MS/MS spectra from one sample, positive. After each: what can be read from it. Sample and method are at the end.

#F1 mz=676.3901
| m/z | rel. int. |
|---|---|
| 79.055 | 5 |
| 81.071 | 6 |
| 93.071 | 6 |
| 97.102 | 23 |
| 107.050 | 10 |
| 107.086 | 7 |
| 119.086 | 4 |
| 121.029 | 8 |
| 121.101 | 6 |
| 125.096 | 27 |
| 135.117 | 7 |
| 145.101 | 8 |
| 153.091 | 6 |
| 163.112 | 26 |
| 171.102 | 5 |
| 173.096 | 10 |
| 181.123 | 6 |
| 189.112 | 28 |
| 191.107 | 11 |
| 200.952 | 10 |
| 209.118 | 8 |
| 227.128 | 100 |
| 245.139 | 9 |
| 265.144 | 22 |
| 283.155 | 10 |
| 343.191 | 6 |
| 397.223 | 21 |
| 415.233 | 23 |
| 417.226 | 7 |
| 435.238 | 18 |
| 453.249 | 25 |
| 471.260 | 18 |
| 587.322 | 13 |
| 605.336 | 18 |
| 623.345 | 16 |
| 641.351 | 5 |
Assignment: Formula candidates: C33H58NO13+ (92% of fragment height). If right, neutral C33H54O13, [M+NH4]+. Under C33H58NO13+: fragments: 623.345 C33H51O11+, 605.336 C33H49O10+, 587.322 C33H47O9+, 471.260 C24H39O9+, 453.249 C24H37O8+, 415.233 C21H35O8+, 397.223 C21H33O7+, 343.191 C21H27O4+, 283.155 C15H23O5+, 265.144 C15H21O4+, 245.139 C12H21O5+, 227.128 C12H19O4+, 209.118 C12H17O3+, 200.952 C2HO11+, 191.107 C12H15O2+, 189.112 C9H17O4+, 181.123 C11H17O2+, 173.096 C12H13O+, 171.102 C9H15O3+, 163.112 C11H15O+, 153.091 C9H13O2+, 145.101 C11H13+, 135.117 C10H15+, 125.096 C8H13O+, 121.101 C9H13+, 121.029 C7H5O2+, 119.086 C9H11+, 107.086 C8H11+, 107.050 C7H7O+, 97.102 C7H13+, 93.071 C7H9+, 81.071 C6H9+, 79.055 C6H7+. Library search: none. Elutes at 8.6 min.

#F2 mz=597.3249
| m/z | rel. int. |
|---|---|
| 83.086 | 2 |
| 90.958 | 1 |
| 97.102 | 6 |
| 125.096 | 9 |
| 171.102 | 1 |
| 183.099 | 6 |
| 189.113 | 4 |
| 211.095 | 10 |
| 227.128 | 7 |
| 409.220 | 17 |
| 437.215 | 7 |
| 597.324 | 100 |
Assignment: Best ion formula, uncertain: C29H50NaO11+. Elutes at 8.6 min.
Annotated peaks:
  83.086 C6H11+
  97.102 C7H13+
  125.096 C8H13O+
  171.102 C9H15O3+
  183.099 C8H16NaO3+
  189.113 C9H17O4+
  211.095 C9H16NaO4+
  227.128 C12H19O4+
  437.215 C21H34NaO8+
  597.324 C29H50NaO11+ (precursor)

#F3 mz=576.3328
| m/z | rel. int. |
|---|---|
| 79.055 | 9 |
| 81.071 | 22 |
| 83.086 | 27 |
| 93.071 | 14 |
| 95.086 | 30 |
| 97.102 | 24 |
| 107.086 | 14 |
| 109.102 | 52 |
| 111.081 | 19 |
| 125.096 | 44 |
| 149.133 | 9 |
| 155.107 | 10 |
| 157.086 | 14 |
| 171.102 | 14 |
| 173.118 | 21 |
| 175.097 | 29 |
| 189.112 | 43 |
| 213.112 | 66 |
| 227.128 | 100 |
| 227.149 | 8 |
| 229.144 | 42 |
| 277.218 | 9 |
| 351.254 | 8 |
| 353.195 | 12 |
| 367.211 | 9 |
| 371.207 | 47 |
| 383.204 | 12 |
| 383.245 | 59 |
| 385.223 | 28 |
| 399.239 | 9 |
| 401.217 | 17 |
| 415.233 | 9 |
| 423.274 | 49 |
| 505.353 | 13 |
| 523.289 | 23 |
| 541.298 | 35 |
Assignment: Losses from the precursor: H2O + NH3 to 541.298. By mass alone: 173.118 C9H17O3+, 171.102 C9H15O3+, 157.086 C8H13O3+, 155.107 C9H15O2+, 149.133 C11H17+, 125.096 C8H13O+, 111.081 C7H11O+, 109.102 C8H13+, 107.086 C8H11+, 97.102 C7H13+, 95.086 C7H11+, 93.071 C7H9+, 83.086 C6H11+, 81.071 C6H9+, 79.055 C6H7+. No confident formula. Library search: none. Elutes at 8.7 min.

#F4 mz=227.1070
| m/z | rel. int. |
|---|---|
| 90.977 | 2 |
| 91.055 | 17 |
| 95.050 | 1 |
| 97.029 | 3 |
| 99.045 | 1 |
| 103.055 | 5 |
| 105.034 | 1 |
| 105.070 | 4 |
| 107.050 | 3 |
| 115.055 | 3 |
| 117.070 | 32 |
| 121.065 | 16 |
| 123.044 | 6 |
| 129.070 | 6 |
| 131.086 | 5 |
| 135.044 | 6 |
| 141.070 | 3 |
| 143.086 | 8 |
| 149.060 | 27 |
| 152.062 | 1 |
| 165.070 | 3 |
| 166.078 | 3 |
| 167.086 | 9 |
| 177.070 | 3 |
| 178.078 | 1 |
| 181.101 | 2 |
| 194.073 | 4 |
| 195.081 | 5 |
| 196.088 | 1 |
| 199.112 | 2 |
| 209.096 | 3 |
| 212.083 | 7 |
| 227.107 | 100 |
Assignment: Tentatively Pinosylvin methyl ether, COc1cc(O)cc(C=Cc2ccccc2)c1 (C15H14O2, [M+H]+). Class: Stilbenes. Elutes at 8.7 min.
Structure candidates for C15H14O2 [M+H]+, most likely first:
  0.65 Pinosylvin methyl ether, COc1cc(O)cc(C=Cc2ccccc2)c1
  0.04 C=C1C(OC)=CC(=O)C1C=Cc1ccccc1
  0.03 5-methoxy-2-[(E)-2-phenylethenyl]phenol, COc1ccc(C=Cc2ccccc2)c(O)c1
  0.28 other
Annotated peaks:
  91.055 C7H7+
  97.029 C5H5O2+
  99.045 C5H7O2+
  103.055 C8H7+
  105.070 C8H9+
  107.050 C7H7O+
  115.055 C9H7+
  117.070 C9H9+
  121.065 C8H9O+
  123.044 C7H7O2+
  129.070 C10H9+ loss of C5H6O2
  131.086 C10H11+ loss of C5H4O2
  135.044 C8H7O2+ loss of C7H8
  141.070 C11H9+ loss of C4H6O2
  143.086 C11H11+ loss of C4H4O2
  149.060 C9H9O2+ loss of C6H6
  165.070 C13H9+ loss of C2H6O2
  167.086 C13H11+ loss of C2H4O2
  177.070 C14H9+ loss of CH6O2
  181.101 C14H13+ loss of CH2O2
  194.073 C14H10O+•
  195.081 C14H11O+ loss of CH4O
  199.112 C14H15O+ loss of CO
  209.096 C15H13O+ loss of H2O
  212.083 C14H12O2+•
  227.107 C15H15O2+ (precursor)

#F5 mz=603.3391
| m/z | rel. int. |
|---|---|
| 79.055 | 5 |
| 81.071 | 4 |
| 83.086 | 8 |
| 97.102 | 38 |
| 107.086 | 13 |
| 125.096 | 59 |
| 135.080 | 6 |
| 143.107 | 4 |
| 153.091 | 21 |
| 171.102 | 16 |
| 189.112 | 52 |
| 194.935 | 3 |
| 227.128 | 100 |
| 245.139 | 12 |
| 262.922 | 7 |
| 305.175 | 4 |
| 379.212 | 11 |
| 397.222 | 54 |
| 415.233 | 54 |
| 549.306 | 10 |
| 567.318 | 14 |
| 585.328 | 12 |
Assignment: Best ion formula, uncertain: C30H51O12+. Elutes at 8.8 min.
Annotated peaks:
  79.055 C6H7+
  83.086 C6H11+
  97.102 C7H13+
  107.086 C8H11+
  125.096 C8H13O+
  135.080 C9H11O+
  153.091 C9H13O2+
  171.102 C9H15O3+
  189.112 C9H17O4+
  227.128 C12H19O4+
  245.139 C12H21O5+
  379.212 C21H31O6+
  397.222 C21H33O7+
  415.233 C21H35O8+
  549.306 C30H45O9+ loss of 3 H2O
  567.318 C30H47O10+ loss of 2 H2O
  585.328 C30H49O11+ loss of H2O

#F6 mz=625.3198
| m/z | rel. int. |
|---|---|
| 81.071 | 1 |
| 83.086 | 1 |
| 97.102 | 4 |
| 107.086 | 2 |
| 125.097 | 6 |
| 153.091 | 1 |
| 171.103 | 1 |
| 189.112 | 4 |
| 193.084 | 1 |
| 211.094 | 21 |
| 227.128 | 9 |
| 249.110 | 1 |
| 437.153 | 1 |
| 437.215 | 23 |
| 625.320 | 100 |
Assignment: Best ion formula, uncertain: C30H50NaO12+. Elutes at 8.8 min.
Annotated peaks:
  97.102 C7H13+
  107.086 C8H11+
  125.097 C8H13O+
  189.112 C9H17O4+
  193.084 C9H14NaO3+
  211.094 C9H16NaO4+
  227.128 C12H19O4+
  249.110 C12H18NaO4+
  437.215 C21H34NaO8+
  625.320 C30H50NaO12+ (precursor)

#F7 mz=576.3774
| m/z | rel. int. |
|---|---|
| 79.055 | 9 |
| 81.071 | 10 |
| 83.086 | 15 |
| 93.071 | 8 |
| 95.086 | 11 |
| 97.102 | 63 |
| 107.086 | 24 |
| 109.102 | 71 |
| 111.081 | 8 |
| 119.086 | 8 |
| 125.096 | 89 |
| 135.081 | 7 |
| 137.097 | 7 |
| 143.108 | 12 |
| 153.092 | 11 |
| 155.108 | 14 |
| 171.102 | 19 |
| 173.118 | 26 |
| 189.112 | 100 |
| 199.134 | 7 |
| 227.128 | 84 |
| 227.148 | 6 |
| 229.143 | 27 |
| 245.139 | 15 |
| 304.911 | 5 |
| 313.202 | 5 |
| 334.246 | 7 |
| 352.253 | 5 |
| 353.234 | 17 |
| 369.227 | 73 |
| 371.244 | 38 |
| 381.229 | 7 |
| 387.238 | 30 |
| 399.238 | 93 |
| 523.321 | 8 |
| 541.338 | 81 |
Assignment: Best ion formula, uncertain: C29H54NO10+. Elutes at 9.1 min.
Annotated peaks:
  79.055 C6H7+
  81.071 C6H9+
  83.086 C6H11+
  93.071 C7H9+
  95.086 C7H11+
  97.102 C7H13+
  107.086 C8H11+
  109.102 C8H13+
  111.081 C7H11O+
  119.086 C9H11+
  125.096 C8H13O+
  135.081 C9H11O+
  137.097 C9H13O+
  143.108 C8H15O2+
  153.092 C9H13O2+
  155.108 C9H15O2+
  171.102 C9H15O3+
  173.118 C9H17O3+
  189.112 C9H17O4+
  199.134 C11H19O3+
  227.128 C12H19O4+
  229.143 C12H21O4+
  245.139 C12H21O5+
  313.202 C17H29O5+
  353.234 C20H33O5+
  369.227 C20H33O6+
  371.244 C20H35O6+
  387.238 C20H35O7+
  399.238 C21H35O7+
  541.338 C29H49O9+ loss of H2O + NH3

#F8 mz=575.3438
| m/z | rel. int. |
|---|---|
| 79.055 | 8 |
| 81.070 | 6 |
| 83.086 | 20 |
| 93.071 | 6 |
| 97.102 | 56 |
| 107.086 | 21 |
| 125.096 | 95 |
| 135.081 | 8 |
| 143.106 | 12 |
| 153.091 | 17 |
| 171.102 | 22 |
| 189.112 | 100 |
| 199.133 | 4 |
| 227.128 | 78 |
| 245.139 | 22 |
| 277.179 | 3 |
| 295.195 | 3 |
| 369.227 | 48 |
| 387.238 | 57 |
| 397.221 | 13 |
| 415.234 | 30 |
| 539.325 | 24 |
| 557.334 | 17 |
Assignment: Best ion formula, uncertain: C29H51O11+. Elutes at 8.6 min.
Annotated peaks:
  79.055 C6H7+
  81.070 C6H9+
  83.086 C6H11+
  93.071 C7H9+
  97.102 C7H13+
  107.086 C8H11+
  125.096 C8H13O+
  135.081 C9H11O+
  143.106 C8H15O2+
  153.091 C9H13O2+
  171.102 C9H15O3+
  189.112 C9H17O4+
  227.128 C12H19O4+
  245.139 C12H21O5+
  369.227 C20H33O6+
  387.238 C20H35O7+
  415.234 C21H35O8+
  539.325 C29H47O9+ loss of 2 H2O
  557.334 C29H49O10+ loss of H2O

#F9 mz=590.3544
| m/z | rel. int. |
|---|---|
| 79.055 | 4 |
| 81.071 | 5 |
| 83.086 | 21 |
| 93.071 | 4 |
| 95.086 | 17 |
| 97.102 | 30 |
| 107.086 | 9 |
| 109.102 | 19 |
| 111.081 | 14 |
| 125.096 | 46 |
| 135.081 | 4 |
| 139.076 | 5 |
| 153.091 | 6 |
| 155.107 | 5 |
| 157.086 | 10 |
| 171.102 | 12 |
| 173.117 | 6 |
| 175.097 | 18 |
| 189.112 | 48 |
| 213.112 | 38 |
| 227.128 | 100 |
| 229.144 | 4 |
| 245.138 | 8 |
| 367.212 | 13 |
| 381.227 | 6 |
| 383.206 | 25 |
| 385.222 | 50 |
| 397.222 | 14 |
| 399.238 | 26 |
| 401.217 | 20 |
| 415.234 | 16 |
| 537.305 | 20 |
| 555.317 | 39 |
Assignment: Losses from the precursor: H2O + NH3 to 555.317. By mass alone: 171.102 C9H15O3+, 157.086 C8H13O3+, 125.096 C8H13O+, 111.081 C7H11O+, 109.102 C8H13+, 107.086 C8H11+, 97.102 C7H13+, 95.086 C7H11+, 83.086 C6H11+. No confident formula. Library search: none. Elutes at 9.1 min.

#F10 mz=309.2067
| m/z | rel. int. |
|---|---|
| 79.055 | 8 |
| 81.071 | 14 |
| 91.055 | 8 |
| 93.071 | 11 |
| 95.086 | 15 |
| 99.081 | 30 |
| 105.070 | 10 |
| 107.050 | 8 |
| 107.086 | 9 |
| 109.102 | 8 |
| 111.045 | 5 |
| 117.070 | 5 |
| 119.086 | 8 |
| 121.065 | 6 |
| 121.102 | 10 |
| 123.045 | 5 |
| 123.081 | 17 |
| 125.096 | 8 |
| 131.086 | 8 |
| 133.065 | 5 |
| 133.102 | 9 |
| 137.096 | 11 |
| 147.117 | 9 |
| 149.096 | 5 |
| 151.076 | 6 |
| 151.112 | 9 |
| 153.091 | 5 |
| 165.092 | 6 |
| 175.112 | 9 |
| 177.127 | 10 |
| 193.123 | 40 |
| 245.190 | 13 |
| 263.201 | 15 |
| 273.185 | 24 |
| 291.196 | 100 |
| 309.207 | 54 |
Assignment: A weak lead: FA 18:4;O2, C18H28O4, [M+H]+. Elutes at 8.7 min.
Annotated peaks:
  79.055 C6H7+
  81.071 C6H9+
  91.055 C7H7+
  93.071 C7H9+
  95.086 C7H11+
  99.081 C6H11O+
  105.070 C8H9+
  107.050 C7H7O+
  107.086 C8H11+
  109.102 C8H13+
  111.045 C6H7O2+
  117.070 C9H9+
  119.086 C9H11+
  121.065 C8H9O+
  121.102 C9H13+
  123.045 C7H7O2+
  123.081 C8H11O+
  125.096 C8H13O+
  131.086 C10H11+
  133.065 C9H9O+
  133.102 C10H13+
  137.096 C9H13O+
  147.117 C11H15+
  149.096 C10H13O+
  151.076 C9H11O2+
  151.112 C10H15O+
  153.091 C9H13O2+
  165.092 C10H13O2+
  175.112 C12H15O+
  177.127 C12H17O+
  193.123 C12H17O2+
  245.190 C17H25O+ loss of CH2O2 + H2O
  263.201 C17H27O2+ loss of CH2O2
  273.185 C18H25O2+ loss of 2 H2O
  291.196 C18H27O3+ loss of H2O
  309.207 C18H29O4+ (precursor)

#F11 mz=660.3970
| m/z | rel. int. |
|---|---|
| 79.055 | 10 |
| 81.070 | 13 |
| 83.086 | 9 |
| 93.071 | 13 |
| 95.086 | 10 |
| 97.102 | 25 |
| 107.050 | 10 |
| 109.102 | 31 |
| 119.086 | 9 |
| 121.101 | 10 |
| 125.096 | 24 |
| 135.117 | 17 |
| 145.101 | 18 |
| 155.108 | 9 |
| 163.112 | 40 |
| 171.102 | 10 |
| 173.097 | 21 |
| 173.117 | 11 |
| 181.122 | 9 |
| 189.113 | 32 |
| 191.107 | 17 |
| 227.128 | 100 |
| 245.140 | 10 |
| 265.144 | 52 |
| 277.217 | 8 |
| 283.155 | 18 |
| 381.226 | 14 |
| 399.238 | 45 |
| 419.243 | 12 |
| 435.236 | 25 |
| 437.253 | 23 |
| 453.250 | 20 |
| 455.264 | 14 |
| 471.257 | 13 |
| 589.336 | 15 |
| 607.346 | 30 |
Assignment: Best ion formula, uncertain: C33H58NO12+. Elutes at 9.1 min.
Annotated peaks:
  79.055 C6H7+
  81.070 C6H9+
  83.086 C6H11+
  93.071 C7H9+
  95.086 C7H11+
  97.102 C7H13+
  107.050 C7H7O+
  109.102 C8H13+
  119.086 C9H11+
  121.101 C9H13+
  125.096 C8H13O+
  135.117 C10H15+
  145.101 C11H13+
  155.108 C9H15O2+
  163.112 C11H15O+
  171.102 C9H15O3+
  173.097 C12H13O+
  173.117 C9H17O3+
  181.122 C11H17O2+
  189.113 C9H17O4+
  191.107 C12H15O2+
  227.128 C12H19O4+
  245.140 C12H21O5+
  265.144 C15H21O4+
  277.217 C18H29O2+
  283.155 C15H23O5+
  453.250 C24H37O8+

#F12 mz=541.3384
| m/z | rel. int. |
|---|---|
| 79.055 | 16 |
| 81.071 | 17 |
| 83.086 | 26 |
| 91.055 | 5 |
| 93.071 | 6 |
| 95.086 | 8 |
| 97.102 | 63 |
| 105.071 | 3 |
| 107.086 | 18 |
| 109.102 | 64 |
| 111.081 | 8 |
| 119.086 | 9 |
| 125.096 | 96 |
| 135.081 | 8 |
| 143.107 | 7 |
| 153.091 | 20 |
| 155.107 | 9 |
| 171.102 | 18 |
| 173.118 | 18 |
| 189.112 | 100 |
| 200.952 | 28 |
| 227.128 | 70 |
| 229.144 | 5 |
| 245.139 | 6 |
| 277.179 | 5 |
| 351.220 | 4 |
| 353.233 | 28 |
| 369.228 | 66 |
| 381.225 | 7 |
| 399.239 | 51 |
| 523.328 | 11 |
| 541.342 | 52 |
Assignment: Losses from the precursor: H2O to 523.328. Formula candidates: C29H49O9+ (95% of fragment height). Under C29H49O9+: fragments: 523.328 C29H47O8+, 399.239 C21H35O7+, 369.228 C20H33O6+, 353.233 C20H33O5+, 245.139 C12H21O5+, 229.144 C12H21O4+, 227.128 C12H19O4+, 189.112 C9H17O4+, 173.118 C9H17O3+, 171.102 C9H15O3+, 155.107 C9H15O2+, 153.091 C9H13O2+, 143.107 C8H15O2+, 135.081 C9H11O+, 125.096 C8H13O+, 119.086 C9H11+, 111.081 C7H11O+, 109.102 C8H13+, 107.086 C8H11+, 97.102 C7H13+, 95.086 C7H11+, 93.071 C7H9+, 91.055 C7H7+, 83.086 C6H11+, 81.071 C6H9+, 79.055 C6H7+. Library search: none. Elutes at 9.2 min.

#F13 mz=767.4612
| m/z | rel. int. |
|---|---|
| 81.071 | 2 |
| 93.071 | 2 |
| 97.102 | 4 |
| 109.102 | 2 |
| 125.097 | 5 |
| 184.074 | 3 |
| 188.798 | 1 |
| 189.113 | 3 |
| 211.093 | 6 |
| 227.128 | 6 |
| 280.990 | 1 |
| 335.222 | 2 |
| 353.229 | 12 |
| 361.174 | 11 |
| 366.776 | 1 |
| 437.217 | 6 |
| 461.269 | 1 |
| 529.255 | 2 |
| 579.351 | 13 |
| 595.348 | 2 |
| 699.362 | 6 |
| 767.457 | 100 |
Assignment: By mass alone: 125.097 C8H13O+, 97.102 C7H13+. No confident formula. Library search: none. Elutes at 9.2 min.

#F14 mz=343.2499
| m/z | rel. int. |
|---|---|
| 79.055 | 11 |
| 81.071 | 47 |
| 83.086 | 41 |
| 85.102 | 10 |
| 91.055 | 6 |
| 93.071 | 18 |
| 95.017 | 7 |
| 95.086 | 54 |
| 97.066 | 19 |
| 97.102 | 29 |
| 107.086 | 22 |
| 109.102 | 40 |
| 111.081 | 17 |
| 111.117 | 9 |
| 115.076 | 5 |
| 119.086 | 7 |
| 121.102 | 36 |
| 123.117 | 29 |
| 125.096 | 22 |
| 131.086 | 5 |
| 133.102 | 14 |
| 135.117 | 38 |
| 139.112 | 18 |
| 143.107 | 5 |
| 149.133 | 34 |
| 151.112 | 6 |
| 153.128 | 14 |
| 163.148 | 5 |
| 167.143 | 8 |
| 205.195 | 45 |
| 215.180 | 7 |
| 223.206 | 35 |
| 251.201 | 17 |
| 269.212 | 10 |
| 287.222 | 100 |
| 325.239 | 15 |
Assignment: Losses from the precursor: H2O to 325.239. By mass alone: 167.143 C11H19O+, 153.128 C10H17O+, 151.112 C10H15O+, 149.133 C11H17+, 135.117 C10H15+, 133.102 C10H13+, 125.096 C8H13O+, 123.117 C9H15+, 121.102 C9H13+, 119.086 C9H11+, 111.117 C8H15+, 111.081 C7H11O+, 109.102 C8H13+, 107.086 C8H11+, 97.102 C7H13+, 97.066 C6H9O+, 95.086 C7H11+, 93.071 C7H9+, 91.055 C7H7+, 85.102 C6H13+, 83.086 C6H11+, 81.071 C6H9+, 79.055 C6H7+. No confident formula. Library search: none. Elutes at 8.7 min.

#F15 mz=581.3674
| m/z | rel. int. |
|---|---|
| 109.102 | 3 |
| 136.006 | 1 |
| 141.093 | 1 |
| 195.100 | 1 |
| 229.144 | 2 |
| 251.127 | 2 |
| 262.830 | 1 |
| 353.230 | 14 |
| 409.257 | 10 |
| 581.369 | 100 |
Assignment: By mass alone: 109.102 C8H13+. Formula candidates: C30H54NaO9+ (80% of fragment height). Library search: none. Elutes at 8.5 min.

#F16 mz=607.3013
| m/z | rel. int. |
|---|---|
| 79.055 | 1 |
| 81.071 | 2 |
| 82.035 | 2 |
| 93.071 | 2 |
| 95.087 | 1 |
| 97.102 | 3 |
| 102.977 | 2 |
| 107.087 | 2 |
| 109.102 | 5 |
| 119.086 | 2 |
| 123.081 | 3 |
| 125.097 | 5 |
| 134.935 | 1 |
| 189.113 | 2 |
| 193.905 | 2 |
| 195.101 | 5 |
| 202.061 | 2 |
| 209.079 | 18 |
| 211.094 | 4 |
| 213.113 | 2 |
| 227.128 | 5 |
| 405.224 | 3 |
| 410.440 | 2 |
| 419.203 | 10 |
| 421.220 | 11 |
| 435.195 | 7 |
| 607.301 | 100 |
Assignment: By mass alone: 125.097 C8H13O+, 123.081 C8H11O+, 119.086 C9H11+, 97.102 C7H13+. No confident formula. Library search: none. Elutes at 9.1 min.

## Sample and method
Organism: Mus musculus
MS platform: Q Exactive
Study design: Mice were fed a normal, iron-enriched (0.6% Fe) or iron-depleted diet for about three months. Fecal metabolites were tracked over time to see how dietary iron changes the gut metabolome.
Extract: methanol-water (4:1)
Health: healthy
Method: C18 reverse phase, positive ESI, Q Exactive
Material: feces
Dataset: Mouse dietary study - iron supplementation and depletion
